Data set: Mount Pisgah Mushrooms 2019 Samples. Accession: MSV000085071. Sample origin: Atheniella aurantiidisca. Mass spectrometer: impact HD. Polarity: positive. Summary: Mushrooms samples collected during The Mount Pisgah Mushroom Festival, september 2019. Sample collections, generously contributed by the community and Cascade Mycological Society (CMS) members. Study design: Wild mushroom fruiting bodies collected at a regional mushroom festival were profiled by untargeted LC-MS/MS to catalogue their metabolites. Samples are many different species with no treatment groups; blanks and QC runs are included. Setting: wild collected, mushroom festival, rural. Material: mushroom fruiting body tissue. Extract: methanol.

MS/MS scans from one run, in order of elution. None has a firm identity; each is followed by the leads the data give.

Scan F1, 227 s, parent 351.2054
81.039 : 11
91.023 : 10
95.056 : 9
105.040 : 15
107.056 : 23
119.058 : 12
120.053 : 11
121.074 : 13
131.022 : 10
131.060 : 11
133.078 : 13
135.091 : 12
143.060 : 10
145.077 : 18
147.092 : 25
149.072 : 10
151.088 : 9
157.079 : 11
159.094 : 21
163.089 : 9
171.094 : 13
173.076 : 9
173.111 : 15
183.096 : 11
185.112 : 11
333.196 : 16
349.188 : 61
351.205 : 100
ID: By mass alone: 143.060 C9H7N2+, 135.091 C8H11N2+, 131.060 C8H7N2+.

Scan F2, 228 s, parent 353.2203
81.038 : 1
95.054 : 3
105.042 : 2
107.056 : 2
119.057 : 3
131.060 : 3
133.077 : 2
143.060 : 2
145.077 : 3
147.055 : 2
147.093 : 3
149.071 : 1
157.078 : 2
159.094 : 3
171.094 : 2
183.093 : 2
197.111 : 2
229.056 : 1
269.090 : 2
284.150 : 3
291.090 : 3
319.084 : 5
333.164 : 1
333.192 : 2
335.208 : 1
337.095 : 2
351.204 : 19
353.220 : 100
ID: Ion formula probably C20H30N2NaO2+. This scan alone may not settle the call.

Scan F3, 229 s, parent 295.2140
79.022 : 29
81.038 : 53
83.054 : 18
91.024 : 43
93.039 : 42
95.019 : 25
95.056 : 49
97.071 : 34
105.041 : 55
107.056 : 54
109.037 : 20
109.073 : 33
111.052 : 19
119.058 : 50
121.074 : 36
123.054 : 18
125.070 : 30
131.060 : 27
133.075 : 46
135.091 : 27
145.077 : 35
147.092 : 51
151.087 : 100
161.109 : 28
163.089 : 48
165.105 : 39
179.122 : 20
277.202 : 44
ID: Neutral losses: H2O to 277.202. By mass alone: 135.091 C8H11N2+, 133.075 C8H9N2+, 131.060 C8H7N2+. Tentative formulas, best first: C15H27N4O2+ (39% of fragment height).

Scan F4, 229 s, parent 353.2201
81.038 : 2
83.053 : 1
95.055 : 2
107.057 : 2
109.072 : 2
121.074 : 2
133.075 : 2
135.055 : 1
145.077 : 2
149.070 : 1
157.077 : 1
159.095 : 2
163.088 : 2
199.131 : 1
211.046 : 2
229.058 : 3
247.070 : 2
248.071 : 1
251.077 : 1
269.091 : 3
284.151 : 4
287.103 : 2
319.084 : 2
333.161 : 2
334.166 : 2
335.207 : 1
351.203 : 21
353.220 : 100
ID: Ion formula probably C20H30N2NaO2+. This scan alone may not settle the call.

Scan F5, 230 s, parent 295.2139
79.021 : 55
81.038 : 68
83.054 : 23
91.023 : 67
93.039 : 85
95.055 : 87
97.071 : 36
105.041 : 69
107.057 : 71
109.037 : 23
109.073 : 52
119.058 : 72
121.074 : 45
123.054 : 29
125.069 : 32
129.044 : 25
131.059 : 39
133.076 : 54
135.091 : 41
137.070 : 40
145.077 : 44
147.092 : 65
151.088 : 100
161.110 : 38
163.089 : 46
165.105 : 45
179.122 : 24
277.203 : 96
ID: Neutral losses: H2O to 277.203. By mass alone: 135.091 C8H11N2+, 133.076 C8H9N2+.

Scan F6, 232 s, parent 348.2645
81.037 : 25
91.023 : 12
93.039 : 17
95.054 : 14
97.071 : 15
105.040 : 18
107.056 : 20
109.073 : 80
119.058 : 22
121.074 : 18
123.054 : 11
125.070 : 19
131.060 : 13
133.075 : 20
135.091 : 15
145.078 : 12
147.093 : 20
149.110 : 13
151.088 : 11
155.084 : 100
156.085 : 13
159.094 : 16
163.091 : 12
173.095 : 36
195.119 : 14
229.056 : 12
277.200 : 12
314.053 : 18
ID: By mass alone: 135.091 C8H11N2+, 133.075 C8H9N2+, 131.060 C8H7N2+.

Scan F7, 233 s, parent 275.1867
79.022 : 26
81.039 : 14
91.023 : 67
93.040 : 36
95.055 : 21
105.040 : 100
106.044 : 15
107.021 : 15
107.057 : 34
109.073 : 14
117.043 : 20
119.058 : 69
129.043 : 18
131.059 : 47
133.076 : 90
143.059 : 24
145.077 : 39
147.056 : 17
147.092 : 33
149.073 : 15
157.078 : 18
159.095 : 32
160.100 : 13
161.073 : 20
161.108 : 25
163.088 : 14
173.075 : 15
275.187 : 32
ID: By mass alone: 147.092 C9H11N2+, 143.059 C9H7N2+, 133.076 C8H9N2+.

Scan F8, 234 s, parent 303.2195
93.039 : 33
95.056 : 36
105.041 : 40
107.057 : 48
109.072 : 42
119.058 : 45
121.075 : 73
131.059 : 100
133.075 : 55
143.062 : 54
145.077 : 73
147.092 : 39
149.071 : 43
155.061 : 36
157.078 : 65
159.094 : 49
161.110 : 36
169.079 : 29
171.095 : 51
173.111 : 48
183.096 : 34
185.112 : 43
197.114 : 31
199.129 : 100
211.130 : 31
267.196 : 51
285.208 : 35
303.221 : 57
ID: Neutral losses: H2O to 285.208. By mass alone: 147.092 C9H11N2+.

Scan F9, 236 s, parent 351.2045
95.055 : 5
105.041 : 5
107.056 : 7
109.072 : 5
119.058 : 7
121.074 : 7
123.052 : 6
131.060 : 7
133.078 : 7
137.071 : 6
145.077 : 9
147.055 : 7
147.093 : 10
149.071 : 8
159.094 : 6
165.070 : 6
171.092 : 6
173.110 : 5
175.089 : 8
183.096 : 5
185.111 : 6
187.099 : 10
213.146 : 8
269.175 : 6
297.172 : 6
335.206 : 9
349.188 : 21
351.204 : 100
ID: Neutral losses: 3 H2O to 297.172. By mass alone: 131.060 C8H7N2+.

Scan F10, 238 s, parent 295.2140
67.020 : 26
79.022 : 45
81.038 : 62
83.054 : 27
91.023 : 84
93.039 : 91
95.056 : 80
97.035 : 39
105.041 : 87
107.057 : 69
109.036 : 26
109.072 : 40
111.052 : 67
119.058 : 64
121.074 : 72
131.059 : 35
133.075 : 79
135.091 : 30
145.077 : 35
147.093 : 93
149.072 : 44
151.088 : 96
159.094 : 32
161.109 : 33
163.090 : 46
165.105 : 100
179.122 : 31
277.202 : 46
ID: Neutral losses: H2O to 277.202. By mass alone: 135.091 C8H11N2+, 133.075 C8H9N2+.

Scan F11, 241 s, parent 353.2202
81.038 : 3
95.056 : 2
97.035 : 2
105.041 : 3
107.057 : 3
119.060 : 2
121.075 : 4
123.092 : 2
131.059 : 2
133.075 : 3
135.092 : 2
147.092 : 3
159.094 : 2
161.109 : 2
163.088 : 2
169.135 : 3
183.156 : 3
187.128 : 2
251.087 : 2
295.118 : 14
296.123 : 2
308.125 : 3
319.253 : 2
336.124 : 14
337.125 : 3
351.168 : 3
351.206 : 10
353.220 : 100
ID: Ion formula probably C20H30N2NaO2+. This scan alone may not settle the call.

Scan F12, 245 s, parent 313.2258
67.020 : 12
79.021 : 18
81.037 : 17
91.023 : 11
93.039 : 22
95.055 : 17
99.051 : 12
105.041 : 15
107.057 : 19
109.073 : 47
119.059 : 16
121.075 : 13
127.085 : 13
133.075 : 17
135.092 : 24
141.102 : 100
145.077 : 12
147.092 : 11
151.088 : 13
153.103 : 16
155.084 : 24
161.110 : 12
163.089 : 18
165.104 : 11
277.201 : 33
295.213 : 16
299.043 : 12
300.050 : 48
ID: By mass alone: 153.103 C8H13N2O+, 141.102 C7H13N2O+, 135.092 C8H11N2+, 133.075 C8H9N2+.

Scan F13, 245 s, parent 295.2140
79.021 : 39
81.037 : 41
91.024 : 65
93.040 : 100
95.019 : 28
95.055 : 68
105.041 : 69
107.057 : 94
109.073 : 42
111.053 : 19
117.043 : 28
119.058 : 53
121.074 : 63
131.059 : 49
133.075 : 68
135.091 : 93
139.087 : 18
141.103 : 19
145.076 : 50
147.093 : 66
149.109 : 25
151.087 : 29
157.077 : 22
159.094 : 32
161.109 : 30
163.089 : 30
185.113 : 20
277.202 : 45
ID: Neutral losses: H2O to 277.202. By mass alone: 151.087 C8H11N2O+, 145.076 C9H9N2+, 139.087 C7H11N2O+, 135.091 C8H11N2+, 133.075 C8H9N2+.

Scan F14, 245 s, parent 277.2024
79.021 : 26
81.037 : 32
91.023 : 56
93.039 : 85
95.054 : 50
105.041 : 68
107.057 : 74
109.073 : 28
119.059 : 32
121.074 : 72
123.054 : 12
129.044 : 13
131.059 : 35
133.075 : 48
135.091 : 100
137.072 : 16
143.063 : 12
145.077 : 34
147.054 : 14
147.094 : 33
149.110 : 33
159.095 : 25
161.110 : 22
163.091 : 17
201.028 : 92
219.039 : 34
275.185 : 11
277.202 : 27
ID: By mass alone: 135.091 C8H11N2+, 133.075 C8H9N2+.

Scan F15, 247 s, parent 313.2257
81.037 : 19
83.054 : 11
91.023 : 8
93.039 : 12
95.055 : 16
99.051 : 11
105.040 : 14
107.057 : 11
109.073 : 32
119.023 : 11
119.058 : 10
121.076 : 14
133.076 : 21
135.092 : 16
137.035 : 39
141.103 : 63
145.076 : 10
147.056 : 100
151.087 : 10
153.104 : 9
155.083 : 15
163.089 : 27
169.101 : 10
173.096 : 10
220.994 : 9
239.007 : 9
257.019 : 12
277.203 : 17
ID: Neutral losses: 2 H2O to 277.203. By mass alone: 145.076 C9H9N2+, 141.103 C7H13N2O+, 135.092 C8H11N2+, 133.076 C8H9N2+, 121.076 C7H9N2+.

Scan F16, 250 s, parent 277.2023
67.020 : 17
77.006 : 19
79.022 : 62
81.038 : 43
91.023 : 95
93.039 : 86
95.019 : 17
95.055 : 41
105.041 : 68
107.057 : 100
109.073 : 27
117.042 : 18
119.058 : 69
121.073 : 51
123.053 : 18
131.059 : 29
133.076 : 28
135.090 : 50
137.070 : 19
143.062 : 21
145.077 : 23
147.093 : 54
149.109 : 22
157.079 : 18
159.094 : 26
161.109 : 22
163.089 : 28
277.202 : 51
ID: By mass alone: 133.076 C8H9N2+.

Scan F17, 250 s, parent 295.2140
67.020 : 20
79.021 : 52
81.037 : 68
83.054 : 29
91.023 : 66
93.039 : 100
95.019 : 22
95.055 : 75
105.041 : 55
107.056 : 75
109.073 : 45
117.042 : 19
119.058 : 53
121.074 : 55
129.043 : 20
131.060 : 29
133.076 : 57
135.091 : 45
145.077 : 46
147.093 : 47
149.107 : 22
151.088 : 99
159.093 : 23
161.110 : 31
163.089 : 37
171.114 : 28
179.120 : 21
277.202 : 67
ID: Neutral losses: H2O to 277.202. By mass alone: 149.107 C9H13N2+, 145.077 C9H9N2+, 133.076 C8H9N2+, 131.060 C8H7N2+.

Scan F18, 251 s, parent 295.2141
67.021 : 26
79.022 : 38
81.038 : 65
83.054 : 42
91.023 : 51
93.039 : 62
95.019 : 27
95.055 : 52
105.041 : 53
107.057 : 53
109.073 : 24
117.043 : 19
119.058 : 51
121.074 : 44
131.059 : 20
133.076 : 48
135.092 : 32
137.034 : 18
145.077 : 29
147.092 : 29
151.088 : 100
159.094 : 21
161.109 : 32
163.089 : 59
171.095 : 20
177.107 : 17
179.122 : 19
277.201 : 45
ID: By mass alone: 135.092 C8H11N2+, 133.076 C8H9N2+.

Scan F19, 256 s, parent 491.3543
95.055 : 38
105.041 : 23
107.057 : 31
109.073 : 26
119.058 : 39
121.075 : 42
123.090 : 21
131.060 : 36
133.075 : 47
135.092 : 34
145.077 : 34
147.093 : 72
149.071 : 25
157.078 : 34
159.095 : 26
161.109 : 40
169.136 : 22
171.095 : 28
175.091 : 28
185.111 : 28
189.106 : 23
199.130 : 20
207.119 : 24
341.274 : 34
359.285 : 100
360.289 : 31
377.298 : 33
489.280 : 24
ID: By mass alone: 133.075 C8H9N2+, 131.060 C8H7N2+.
